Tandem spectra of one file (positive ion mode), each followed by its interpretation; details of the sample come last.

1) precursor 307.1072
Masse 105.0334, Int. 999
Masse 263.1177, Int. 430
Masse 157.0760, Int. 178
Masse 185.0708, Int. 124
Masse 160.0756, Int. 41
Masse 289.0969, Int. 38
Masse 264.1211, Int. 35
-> Mass differences fit CO2 to 263.1177. Assigned ions: 263.1177 C17H15N2O+, 185.0708 C11H9N2O+, 157.0760 C10H9N2+, 105.0334 C7H5O+. [M+H]+ of C18H14N2O3; best candidate, uncertain: 2-benzamido-3-(1H-indol-3-yl)prop-2-enoic acid, O=C(O)C(=Cc1c[nH]c2ccccc12)NC(=O)c1ccccc1. (p = 0.54). RT 4.1 min.
Chance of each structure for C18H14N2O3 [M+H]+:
  0.54 2-benzamido-3-(1H-indol-3-yl)prop-2-enoic acid, O=C(O)C(=Cc1c[nH]c2ccccc12)NC(=O)c1ccccc1
  0.46 something else

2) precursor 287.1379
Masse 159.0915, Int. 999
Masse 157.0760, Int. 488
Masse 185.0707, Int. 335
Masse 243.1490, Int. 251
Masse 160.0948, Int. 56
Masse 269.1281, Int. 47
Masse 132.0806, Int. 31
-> Mass differences fit CO2 to 243.1490. Fragments: 243.1490 C15H19N2O+, 185.0707 C11H9N2O+, 159.0915 C10H11N2+, 157.0760 C10H9N2+. Ion C16H19N2O3+, likely [M+H]+ of C16H18N2O3; structure open. (p = 0.82). RT 4.0 min.

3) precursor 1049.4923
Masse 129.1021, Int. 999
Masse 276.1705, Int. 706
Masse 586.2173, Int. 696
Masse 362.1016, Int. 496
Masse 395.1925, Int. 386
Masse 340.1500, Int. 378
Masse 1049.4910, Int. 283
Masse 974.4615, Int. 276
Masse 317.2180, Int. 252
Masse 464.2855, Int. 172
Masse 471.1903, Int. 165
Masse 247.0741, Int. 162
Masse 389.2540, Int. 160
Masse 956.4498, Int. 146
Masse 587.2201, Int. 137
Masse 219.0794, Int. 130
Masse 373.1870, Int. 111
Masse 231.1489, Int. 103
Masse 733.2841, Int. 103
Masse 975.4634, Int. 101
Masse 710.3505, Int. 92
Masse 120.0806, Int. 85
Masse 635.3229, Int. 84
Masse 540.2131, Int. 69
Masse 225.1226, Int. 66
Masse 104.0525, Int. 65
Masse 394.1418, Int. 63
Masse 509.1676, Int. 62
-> Mass differences fit C2H5NO2 to 974.4615. Fragments with one fitting formula: 120.0806 C8H10N+. RT 4.0 min.

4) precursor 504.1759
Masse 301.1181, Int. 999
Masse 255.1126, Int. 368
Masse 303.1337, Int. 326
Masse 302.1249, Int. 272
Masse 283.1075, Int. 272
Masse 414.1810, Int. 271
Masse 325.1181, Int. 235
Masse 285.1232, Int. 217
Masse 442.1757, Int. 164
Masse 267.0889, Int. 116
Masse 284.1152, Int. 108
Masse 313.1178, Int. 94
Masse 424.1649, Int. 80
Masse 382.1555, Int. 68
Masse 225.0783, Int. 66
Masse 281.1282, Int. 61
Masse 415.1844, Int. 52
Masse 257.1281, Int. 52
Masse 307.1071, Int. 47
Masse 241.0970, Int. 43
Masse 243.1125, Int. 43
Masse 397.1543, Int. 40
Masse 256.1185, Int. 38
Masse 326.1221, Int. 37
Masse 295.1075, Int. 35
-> Assigned ions: 301.1181 C16H17N2O4+, 255.1126 C15H15N2O2+. Ion C27H26N3O7+, likely [M+H]+ of C27H25N3O7; structure open. (p = 0.78). RT 4.2 min.

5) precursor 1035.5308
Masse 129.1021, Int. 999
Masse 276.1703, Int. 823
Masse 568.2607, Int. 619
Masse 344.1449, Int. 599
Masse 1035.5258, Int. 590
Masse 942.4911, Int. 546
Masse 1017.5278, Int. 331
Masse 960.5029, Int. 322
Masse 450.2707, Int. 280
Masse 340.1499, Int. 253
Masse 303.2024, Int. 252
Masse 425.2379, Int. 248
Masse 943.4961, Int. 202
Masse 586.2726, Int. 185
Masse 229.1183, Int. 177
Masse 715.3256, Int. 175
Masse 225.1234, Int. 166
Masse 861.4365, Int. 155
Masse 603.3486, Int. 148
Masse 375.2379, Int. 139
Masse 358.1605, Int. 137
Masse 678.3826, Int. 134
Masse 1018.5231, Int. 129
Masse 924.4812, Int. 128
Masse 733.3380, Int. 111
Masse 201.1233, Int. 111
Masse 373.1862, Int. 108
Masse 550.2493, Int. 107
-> Mass differences fit C2H5NO2 to 960.5029. RT 3.6 min.

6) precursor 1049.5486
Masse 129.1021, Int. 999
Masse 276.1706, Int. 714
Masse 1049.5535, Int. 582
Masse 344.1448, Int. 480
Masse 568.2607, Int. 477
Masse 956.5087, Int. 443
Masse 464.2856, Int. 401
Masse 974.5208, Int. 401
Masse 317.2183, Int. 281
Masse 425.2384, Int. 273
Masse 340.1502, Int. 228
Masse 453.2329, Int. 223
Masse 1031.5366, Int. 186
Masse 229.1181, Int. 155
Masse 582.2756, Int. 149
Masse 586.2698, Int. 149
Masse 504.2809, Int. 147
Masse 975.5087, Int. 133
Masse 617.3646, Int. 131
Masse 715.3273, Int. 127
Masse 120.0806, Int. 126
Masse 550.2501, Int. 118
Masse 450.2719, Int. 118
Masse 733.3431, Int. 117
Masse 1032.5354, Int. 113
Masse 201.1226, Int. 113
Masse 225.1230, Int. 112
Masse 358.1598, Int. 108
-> Mass differences fit H2O to 1031.5366, C2H5NO2 to 974.5208. Fragments with one fitting formula: 120.0806 C8H10N+. RT 3.8 min.

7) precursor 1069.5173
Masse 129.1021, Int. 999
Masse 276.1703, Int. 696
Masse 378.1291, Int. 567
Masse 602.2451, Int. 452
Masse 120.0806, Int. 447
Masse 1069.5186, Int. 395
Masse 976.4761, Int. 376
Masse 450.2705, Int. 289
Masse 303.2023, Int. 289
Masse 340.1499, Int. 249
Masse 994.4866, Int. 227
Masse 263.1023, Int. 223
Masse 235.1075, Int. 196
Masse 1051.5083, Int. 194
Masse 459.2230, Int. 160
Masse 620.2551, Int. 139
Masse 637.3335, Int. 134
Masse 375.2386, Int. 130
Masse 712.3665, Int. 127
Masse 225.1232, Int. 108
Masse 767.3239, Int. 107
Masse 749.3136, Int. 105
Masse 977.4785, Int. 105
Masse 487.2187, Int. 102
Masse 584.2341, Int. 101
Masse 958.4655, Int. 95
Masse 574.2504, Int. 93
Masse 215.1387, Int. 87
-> Mass differences fit H2O to 1051.5083, C2H5NO2 to 994.4866. Fragments with one fitting formula: 120.0806 C8H10N+. RT 3.5 min.

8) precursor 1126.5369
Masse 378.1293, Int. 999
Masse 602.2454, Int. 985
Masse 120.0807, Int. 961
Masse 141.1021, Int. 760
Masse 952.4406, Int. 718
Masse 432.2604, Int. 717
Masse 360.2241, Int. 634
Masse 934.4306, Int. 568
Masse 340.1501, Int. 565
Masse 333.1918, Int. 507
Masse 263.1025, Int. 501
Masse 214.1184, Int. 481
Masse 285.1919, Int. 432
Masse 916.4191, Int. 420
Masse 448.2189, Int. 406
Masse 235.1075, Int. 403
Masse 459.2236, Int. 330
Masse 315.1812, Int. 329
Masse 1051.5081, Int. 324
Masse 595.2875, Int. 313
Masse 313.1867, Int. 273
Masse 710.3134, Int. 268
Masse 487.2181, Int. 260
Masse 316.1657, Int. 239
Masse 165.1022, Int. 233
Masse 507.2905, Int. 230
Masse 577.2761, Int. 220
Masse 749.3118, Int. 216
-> Mass differences fit C2H5NO2 to 1051.5081. Fragments with one fitting formula: 120.0807 C8H10N+. RT 3.6 min.

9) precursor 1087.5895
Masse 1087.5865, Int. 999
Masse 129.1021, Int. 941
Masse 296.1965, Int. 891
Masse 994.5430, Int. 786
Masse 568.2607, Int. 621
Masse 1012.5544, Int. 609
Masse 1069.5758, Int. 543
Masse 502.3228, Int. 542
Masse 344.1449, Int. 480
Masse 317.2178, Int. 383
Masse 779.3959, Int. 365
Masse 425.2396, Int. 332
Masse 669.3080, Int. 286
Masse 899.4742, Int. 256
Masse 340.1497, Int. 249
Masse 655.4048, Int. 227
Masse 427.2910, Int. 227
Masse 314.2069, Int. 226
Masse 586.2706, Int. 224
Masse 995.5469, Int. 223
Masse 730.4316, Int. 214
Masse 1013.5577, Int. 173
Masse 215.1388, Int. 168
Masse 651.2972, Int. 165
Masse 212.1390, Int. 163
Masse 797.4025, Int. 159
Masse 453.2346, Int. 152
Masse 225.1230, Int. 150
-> Mass differences fit H2O to 1069.5758, C2H5NO2 to 1012.5544. RT 3.9 min.

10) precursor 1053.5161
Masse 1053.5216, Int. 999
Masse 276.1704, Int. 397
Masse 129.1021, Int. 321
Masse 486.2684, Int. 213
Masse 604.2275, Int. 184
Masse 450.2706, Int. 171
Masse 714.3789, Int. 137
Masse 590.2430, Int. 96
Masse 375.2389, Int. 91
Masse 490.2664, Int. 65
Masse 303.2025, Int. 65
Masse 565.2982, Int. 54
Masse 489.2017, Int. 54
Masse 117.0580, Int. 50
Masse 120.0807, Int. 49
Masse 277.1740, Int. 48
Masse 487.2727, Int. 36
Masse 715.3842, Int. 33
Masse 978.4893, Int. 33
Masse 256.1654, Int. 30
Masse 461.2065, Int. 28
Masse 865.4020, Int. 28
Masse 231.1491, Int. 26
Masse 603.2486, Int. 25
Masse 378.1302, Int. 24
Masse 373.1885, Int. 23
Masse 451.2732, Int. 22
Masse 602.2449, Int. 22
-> Ion C50H71N10O15+, likely [M+H]+ of C50H70N10O15; structure open. What was isolated is the M+2 isotope of that ion. (p = 0.78). RT 4.2 min.

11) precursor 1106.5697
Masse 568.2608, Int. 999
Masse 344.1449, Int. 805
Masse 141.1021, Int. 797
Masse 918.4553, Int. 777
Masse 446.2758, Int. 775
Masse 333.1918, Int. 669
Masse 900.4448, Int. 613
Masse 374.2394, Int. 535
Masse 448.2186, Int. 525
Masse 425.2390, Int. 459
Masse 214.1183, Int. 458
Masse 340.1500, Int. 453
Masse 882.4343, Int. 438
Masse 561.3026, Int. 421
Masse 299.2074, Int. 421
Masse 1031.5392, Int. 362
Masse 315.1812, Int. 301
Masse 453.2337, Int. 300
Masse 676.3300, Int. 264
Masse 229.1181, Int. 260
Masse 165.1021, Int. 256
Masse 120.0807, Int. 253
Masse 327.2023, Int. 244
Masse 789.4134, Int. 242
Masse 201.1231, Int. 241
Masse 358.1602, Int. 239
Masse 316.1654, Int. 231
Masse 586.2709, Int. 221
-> Mass differences fit C2H5NO2 to 1031.5392. Fragments with one fitting formula: 120.0807 C8H10N+. RT 3.6 min.

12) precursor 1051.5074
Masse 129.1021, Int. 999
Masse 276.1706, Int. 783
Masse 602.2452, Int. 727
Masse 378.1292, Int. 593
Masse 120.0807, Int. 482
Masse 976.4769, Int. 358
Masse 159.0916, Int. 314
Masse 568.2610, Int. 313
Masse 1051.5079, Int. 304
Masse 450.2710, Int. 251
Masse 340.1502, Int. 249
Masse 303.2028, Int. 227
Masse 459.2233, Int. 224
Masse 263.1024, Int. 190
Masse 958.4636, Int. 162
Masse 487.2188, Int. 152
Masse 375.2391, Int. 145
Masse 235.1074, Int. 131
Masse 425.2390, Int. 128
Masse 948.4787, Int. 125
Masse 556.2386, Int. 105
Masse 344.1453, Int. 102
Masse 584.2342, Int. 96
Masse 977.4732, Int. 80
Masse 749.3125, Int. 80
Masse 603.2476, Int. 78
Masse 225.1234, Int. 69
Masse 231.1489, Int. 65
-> Mass differences fit C2H5NO2 to 976.4769. Peaks explained: 976.4769 C48H66N9O13+, 276.1706 C15H22N3O2+, 263.1024 C13H15N2O4+, 159.0916 C10H11N2+, 129.1021 C6H13N2O+, 120.0807 C8H10N+. Ion C50H71N10O15+, likely [M+H]+ of C50H70N10O15; structure open. (p = 0.85). RT 4.2 min.

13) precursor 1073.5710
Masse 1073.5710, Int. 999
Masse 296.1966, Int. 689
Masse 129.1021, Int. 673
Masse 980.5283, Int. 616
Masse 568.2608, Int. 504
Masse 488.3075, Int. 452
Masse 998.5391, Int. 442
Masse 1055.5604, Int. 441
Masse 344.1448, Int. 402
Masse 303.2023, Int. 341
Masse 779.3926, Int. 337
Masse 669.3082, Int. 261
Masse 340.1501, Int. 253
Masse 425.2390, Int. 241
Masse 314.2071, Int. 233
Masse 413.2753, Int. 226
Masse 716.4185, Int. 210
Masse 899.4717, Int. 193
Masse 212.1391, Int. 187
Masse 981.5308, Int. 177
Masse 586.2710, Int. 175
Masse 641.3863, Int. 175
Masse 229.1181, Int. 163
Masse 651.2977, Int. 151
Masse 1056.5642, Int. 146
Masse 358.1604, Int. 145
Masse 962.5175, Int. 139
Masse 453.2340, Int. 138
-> Mass differences fit H2O to 1055.5604, C2H5NO2 to 998.5391. [2M+H]+ of C26H40N4O8; a weak lead is O=C(O)CCC(=O)NCCCCCN(O)C(=O)CCC(=O)NCCCCCN(O)C(=O)Cc1ccccc1 or something close to it. This ion alone may not settle the call. (p = 0.59). RT 3.7 min.

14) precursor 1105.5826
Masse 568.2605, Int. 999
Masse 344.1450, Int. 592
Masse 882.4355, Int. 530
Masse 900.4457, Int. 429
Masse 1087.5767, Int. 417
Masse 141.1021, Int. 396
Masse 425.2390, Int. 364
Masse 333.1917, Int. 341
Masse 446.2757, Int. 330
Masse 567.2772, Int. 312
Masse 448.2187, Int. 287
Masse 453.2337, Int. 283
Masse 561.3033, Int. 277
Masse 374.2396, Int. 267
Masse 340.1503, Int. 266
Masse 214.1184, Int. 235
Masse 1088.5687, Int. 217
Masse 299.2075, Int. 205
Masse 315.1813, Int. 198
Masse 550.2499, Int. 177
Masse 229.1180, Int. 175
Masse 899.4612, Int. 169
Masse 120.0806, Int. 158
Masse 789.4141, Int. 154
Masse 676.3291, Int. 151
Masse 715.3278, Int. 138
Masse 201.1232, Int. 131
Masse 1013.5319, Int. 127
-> Mass differences fit H2O to 1087.5767. Fragments with one fitting formula: 120.0806 C8H10N+. RT 3.5 min.

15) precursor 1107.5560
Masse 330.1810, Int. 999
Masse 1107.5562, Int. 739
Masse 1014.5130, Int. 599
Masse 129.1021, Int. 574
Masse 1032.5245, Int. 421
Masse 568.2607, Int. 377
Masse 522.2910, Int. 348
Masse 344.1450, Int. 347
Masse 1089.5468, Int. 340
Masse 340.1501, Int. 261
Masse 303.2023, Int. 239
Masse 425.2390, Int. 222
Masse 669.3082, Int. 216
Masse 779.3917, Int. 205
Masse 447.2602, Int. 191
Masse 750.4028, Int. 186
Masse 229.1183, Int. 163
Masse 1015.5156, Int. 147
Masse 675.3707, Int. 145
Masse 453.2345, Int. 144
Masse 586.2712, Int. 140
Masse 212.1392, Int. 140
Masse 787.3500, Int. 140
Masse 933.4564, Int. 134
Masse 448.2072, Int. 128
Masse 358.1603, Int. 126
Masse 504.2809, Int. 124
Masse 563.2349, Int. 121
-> Mass differences fit H2O to 1089.5468, C2H5NO2 to 1032.5245. RT 3.8 min.

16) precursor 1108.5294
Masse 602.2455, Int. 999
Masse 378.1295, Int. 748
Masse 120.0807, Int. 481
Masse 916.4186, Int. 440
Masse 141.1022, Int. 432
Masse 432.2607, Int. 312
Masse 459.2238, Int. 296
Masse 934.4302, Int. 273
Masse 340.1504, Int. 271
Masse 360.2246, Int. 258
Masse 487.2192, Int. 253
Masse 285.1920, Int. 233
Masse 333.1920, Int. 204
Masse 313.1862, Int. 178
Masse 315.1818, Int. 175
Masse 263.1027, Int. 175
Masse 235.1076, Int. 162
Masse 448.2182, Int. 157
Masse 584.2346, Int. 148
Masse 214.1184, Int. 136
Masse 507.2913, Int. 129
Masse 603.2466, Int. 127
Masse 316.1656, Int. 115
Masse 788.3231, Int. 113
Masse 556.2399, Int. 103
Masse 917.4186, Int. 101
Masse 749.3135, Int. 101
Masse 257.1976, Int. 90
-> Fragments with one fitting formula: 120.0807 C8H10N+. RT 4.1 min.

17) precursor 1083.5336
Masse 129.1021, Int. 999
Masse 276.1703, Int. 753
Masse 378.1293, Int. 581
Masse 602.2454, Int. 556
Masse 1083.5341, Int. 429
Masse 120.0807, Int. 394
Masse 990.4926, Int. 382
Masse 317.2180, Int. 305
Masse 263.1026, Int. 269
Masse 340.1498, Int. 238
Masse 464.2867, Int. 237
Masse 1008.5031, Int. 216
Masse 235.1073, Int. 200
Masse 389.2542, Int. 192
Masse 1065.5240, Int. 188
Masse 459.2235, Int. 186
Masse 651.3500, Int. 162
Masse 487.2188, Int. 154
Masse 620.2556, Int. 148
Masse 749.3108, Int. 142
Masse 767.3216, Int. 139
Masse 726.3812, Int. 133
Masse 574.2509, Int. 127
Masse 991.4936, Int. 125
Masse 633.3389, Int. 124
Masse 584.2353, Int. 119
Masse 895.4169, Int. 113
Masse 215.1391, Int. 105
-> Mass differences fit H2O to 1065.5240, C2H5NO2 to 1008.5031. Ion C54H76N8NaO14+, likely [2M+Na]+ of C27H38N4O7; structure open. This ion alone may not settle the call. (p = 0.76). RT 3.7 min.

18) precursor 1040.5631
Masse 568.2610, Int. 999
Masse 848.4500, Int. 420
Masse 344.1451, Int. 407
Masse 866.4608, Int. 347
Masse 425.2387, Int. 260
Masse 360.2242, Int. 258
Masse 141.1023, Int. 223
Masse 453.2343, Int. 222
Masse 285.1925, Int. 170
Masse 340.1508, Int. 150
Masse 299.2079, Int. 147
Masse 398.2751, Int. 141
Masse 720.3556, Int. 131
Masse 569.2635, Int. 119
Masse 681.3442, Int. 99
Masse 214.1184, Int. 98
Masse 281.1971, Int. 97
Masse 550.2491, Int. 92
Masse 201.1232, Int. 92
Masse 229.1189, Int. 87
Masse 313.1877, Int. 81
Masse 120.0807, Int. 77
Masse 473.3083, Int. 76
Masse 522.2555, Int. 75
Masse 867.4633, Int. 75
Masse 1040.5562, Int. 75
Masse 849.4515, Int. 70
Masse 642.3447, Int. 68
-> Fragments with one fitting formula: 141.1023 C7H13N2O+, 120.0807 C8H10N+. RT 3.9 min.

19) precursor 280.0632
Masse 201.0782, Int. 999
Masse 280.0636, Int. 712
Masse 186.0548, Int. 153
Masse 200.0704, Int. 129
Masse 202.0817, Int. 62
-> Main product ions: 200.0704 C12H10NO2+, 186.0548 C11H8NO2+. Ion C13H14NO4S+, likely [M+H]+ of C13H13NO4S; structure open. (p = 0.87). RT 3.6 min.

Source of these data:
Organism or sample type: Streptomyces sp.
Mass spectrometer: Q Exactive
Run details: medium: ISP-2 agar; material: culture extract; time: 14 days; extract: methanol; method: C18 reversed phase, positive mode DDA, Q Exactive
Dataset: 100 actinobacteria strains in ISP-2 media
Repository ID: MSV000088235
